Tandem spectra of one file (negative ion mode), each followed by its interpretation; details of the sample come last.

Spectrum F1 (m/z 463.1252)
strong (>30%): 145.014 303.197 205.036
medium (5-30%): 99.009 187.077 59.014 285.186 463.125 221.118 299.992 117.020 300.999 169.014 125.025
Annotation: C22H23O11-; most likely C22H24O11 as [M-H]-. No structure assigned. Estimated probability 0.85. Energy setting: 27.5.
Assigned peaks: 59.014 = C2H3O2-; 99.009 = C4H3O3-; 117.020 = C4H5O4-; 125.025 = C6H5O3-; 145.014 = C5H5O5-; 169.014 = C7H5O5-; 187.077 = C12H11O2-; 205.036 = C7H9O7-; 221.118 = C13H17O3-; 463.125 = precursor

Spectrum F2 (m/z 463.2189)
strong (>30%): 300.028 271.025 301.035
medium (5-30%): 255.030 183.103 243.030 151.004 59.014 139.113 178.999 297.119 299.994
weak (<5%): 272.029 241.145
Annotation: Small ions: 139.113 C9H15O-, 59.014 C2H3O2-. Energy setting: 27.5.

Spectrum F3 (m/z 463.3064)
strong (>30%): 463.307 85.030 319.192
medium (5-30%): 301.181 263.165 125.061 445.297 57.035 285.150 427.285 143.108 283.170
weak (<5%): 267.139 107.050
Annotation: Likely Ponasterone A, CC(C)CCC(O)C(C)(O)C1CCC2(O)C3=CC(=O)C4CC(O)C(O)CC4(C)C3CCC12C or a close isomer (C27H44O6, [M-H]-). Likely class: Steroids and steroid derivatives. Estimated probability 0.74. Energy setting: 27.5.
Possible structures for C27H44O6 [M-H]- (probability): 0.11 Ponasterone A, CC(C)CCC(O)C(C)(O)C1CCC2(O)C3=CC(=O)C4CC(O)C(O)CC4(C)C3CCC12C; 0.04 CC(C)(O)CCCC(C)(O)C1CCC2(O)C3=CC(=O)C4CC(O)C(O)CC4(C)C3CCC12C; 0.03 CC(C)(O)CCCC(C)(O)C1(O)CCC2(O)C3=CC(=O)C4CC(O)CCC4(C)C3CCC21C; 0.82 other
Assigned peaks: 57.035 = C3H5O-; 85.030 = C4H5O2-; 107.050 = C7H7O-; 125.061 = C7H9O2-; 143.108 = C8H15O2-; 263.165 = C16H23O3-; 301.181 = C19H25O3-; 319.192 = C19H27O4-; 427.285 = C27H39O4- loss of 2 H2O; 445.297 = C27H41O5- loss of H2O; 463.307 = precursor

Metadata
Organism listed for the study: Stachyurus yunnanensis
Mass spectrometer: Q Exactive
Title: Reference metabolome of Stachyurus yunnanensis, several tissues, redundant spectra removed
